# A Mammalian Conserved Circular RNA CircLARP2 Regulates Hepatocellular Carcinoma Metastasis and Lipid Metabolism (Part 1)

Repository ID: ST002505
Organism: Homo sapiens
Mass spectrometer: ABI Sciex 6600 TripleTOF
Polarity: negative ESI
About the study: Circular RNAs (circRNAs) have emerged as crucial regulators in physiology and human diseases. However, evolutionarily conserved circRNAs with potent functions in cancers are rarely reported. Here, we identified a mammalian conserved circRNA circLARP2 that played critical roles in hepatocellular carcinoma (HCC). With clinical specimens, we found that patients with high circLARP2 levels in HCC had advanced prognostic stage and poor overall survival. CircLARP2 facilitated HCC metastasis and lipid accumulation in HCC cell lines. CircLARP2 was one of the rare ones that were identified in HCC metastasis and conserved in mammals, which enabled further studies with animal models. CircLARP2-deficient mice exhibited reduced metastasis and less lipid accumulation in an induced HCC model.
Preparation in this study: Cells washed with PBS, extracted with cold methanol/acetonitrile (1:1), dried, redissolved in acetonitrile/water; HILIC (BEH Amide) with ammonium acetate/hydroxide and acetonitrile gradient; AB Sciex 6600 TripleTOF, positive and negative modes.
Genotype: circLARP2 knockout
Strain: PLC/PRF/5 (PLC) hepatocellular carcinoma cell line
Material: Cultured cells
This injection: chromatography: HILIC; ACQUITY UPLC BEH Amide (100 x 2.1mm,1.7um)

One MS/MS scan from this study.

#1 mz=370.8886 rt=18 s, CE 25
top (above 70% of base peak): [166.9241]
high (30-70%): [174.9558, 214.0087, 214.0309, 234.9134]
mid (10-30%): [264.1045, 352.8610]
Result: Reads as inorganic or metal-containing ion. (p = 0.80)
